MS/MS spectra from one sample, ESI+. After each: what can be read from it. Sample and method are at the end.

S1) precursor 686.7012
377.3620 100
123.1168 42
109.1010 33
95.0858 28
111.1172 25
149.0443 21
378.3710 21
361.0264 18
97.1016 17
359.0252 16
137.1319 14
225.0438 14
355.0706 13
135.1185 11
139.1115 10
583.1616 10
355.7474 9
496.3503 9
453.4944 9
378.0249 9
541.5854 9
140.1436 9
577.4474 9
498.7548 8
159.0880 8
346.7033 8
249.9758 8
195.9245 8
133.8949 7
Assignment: Fragments with one fitting formula: 140.1436 C9H18N+, 137.1319 C10H17+, 123.1168 C9H15+, 111.1172 C8H15+, 109.1010 C8H13+, 97.1016 C7H13+, 95.0858 C7H11+. Observed at 73.8 min.

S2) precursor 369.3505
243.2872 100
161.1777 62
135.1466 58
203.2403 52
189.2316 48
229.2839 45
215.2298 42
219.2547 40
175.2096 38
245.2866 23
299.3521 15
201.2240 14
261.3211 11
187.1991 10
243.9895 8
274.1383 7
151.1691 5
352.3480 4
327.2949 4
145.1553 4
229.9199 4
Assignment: Ion formula C27H45+; adduct and structure open. This scan alone may not settle the call. Much of the strong signal is not assigned to this ion. Observed at 73.9 min.

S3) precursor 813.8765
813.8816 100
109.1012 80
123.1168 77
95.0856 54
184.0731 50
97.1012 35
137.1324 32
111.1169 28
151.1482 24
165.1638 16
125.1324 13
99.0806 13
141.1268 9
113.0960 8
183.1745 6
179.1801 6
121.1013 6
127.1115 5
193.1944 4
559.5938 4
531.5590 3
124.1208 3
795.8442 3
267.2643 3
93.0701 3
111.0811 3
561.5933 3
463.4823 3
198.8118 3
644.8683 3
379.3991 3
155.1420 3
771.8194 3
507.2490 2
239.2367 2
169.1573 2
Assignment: Fragments with one fitting formula: 165.1638 C12H21+, 151.1482 C11H19+, 137.1324 C10H17+, 125.1324 C9H17+, 123.1168 C9H15+, 121.1013 C9H13+, 111.1169 C8H15+, 109.1012 C8H13+, 97.1012 C7H13+, 95.0856 C7H11+. Observed at 73.9 min.

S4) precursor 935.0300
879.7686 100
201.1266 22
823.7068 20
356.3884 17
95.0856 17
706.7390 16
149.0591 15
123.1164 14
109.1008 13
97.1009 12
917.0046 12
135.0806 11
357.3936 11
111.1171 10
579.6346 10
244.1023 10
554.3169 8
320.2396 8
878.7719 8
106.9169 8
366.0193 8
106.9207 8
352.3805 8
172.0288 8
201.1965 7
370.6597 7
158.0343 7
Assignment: Fragments with one fitting formula: 123.1164 C9H15+, 111.1171 C8H15+, 109.1008 C8H13+, 97.1009 C7H13+, 95.0856 C7H11+. Observed at 74.0 min.

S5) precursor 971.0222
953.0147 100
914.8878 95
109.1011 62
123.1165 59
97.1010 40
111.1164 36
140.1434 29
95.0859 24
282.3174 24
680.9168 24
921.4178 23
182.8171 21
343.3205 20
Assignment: Precursor loses H2O to 953.0147. Fragments with one fitting formula: 140.1434 C9H18N+, 123.1165 C9H15+, 111.1164 C8H15+, 109.1011 C8H13+, 97.1010 C7H13+, 95.0859 C7H11+. Observed at 74.0 min.

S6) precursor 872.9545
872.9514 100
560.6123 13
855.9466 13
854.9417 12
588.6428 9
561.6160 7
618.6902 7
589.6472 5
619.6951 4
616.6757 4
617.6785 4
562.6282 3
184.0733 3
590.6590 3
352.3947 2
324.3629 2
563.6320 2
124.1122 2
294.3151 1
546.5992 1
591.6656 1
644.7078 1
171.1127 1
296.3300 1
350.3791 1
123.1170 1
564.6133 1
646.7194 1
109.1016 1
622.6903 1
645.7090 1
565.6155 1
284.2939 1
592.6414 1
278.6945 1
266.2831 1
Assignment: Precursor loses H2O to 854.9417. Fragments with one fitting formula: 124.1122 C8H14N+, 123.1170 C9H15+, 109.1016 C8H13+. Observed at 74.0 min.

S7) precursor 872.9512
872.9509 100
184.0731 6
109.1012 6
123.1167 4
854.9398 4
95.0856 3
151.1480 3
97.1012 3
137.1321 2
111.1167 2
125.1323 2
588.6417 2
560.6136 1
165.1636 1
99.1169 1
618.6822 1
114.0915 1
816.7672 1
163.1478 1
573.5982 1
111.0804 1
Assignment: Precursor loses H2O to 854.9398. Fragments with one fitting formula: 165.1636 C12H21+, 163.1478 C12H19+, 151.1480 C11H19+, 137.1321 C10H17+, 125.1323 C9H17+, 123.1167 C9H15+, 111.1167 C8H15+, 109.1012 C8H13+, 99.1169 C7H15+, 97.1012 C7H13+, 95.0856 C7H11+. Observed at 74.1 min.

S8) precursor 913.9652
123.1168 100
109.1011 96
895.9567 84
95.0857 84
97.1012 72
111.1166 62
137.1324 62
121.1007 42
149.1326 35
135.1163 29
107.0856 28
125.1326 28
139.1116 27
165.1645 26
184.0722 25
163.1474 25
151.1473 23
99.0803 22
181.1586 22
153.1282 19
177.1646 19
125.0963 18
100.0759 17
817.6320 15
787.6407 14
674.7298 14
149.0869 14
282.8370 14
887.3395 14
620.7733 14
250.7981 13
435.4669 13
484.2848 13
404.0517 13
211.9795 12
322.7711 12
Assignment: Precursor loses H2O to 895.9567. Fragments with one fitting formula: 165.1645 C12H21+, 163.1474 C12H19+, 153.1282 C10H17O+, 149.1326 C11H17+, 137.1324 C10H17+, 135.1163 C10H15+, 125.1326 C9H17+, 123.1168 C9H15+, 121.1007 C9H13+, 111.1166 C8H15+, 109.1011 C8H13+, 107.0856 C8H11+, 97.1012 C7H13+, 95.0857 C7H11+. Observed at 74.1 min.

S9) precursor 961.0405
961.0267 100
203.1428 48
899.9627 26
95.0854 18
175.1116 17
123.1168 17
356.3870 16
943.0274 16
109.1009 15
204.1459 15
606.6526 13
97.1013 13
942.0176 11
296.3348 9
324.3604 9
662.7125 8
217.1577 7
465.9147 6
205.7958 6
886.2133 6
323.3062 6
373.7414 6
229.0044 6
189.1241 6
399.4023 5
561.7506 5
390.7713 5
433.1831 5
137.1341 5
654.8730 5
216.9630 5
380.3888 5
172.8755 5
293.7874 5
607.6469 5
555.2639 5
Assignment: Precursor loses H2O to 943.0274. Fragments with one fitting formula: 123.1168 C9H15+, 109.1009 C8H13+, 97.1013 C7H13+, 95.0854 C7H11+. Observed at 74.1 min.

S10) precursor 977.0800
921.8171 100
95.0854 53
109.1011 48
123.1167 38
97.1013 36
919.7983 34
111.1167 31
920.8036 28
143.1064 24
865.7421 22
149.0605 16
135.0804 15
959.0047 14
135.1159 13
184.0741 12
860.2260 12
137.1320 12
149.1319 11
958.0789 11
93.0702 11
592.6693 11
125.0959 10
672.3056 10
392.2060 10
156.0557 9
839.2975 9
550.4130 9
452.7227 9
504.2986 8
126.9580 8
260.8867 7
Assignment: Fragments with one fitting formula: 149.1319 C11H17+, 137.1320 C10H17+, 123.1167 C9H15+, 111.1167 C8H15+, 109.1011 C8H13+, 97.1013 C7H13+, 95.0854 C7H11+, 93.0702 C7H9+. Observed at 74.2 min.

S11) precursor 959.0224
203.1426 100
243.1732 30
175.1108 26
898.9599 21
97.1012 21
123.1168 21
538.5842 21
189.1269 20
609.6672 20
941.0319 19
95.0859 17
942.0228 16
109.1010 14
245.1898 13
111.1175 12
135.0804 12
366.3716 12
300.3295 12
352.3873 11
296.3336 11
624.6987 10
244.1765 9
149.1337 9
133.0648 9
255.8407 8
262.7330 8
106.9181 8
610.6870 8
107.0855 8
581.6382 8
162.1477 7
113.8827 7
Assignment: Fragments with one fitting formula: 162.1477 C8H20NO2+, 123.1168 C9H15+, 111.1175 C8H15+, 109.1010 C8H13+, 107.0855 C8H11+, 97.1012 C7H13+, 95.0859 C7H11+. Observed at 74.3 min.

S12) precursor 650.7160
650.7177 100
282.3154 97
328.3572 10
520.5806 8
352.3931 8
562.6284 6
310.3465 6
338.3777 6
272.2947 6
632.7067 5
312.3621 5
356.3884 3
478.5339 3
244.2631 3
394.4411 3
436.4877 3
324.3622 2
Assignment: Ion C44H92NO+, likely [M+H]+ of C44H91NO; structure open. Estimated probability 0.83. Observed at 74.3 min.
Assigned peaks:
272.2947 = C17H38NO+
282.3154 = C19H40N+
310.3465 = C21H44N+
312.3621 = C21H46N+
328.3572 = C21H46NO+
338.3777 = C23H48N+
352.3931 = C24H50N+
520.5806 = C36H74N+
562.6284 = C39H80N+ (loss of C5H12O)
632.7067 = C44H90N+ (loss of H2O)
650.7177 = C44H92NO+ precursor

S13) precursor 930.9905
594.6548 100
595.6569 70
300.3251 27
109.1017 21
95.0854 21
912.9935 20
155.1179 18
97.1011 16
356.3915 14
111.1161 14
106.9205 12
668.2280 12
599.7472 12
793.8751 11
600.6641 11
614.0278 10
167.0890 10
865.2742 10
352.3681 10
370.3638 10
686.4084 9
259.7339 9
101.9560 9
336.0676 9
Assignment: Fragments with one fitting formula: 111.1161 C8H15+, 109.1017 C8H13+, 97.1011 C7H13+, 95.0854 C7H11+. Observed at 74.4 min.

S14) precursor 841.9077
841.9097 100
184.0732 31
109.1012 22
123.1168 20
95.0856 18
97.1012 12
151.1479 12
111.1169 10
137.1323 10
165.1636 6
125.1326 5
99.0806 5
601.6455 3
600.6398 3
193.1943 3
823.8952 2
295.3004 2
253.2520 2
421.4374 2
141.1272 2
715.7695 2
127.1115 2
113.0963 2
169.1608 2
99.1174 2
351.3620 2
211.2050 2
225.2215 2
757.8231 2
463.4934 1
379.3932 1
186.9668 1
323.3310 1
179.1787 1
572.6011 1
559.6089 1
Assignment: Fragments with one fitting formula: 165.1636 C12H21+, 151.1479 C11H19+, 137.1323 C10H17+, 125.1326 C9H17+, 123.1168 C9H15+, 111.1169 C8H15+, 109.1012 C8H13+, 99.1174 C7H15+, 97.1012 C7H13+, 95.0856 C7H11+. Observed at 74.4 min.

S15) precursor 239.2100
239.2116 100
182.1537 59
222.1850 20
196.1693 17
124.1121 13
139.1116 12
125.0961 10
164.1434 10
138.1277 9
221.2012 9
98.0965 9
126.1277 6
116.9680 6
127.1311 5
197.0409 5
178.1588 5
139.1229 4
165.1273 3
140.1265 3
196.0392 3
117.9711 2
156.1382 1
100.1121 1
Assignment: Ion C14H27N2O+, likely [M+H]+ of C14H26N2O; structure open. Estimated probability 0.71. Observed at 74.4 min.
Assigned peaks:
98.0965 = C6H12N+
124.1121 = C8H14N+
125.0961 = C8H13O+
126.1277 = C8H16N+
138.1277 = C9H16N+
139.1116 = C9H15O+
139.1229 = C8H15N2+
164.1434 = C11H18N+ (loss of C3H9NO)
165.1273 = C11H17O+ (loss of C3H10N2)
178.1588 = C12H20N+ (loss of C2H7NO)
182.1537 = C11H20NO+ (loss of C3H7N)
196.1693 = C12H22NO+ (loss of C2H5N)
221.2012 = C14H25N2+ (loss of H2O)
222.1850 = C14H24NO+ (loss of NH3)
239.2116 = C14H27N2O+ precursor

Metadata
Organism: Homo sapiens
Acquired on: LTQ Orbitrap Velos
Preparation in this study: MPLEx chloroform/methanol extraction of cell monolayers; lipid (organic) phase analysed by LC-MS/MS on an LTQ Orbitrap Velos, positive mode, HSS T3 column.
This injection: time: 24 h; treatment: mock infection; method: lipidomics LC-MS/MS positive mode, HSS T3 column, LTQ Orbitrap Velos; material: primary human airway epithelial cells
Data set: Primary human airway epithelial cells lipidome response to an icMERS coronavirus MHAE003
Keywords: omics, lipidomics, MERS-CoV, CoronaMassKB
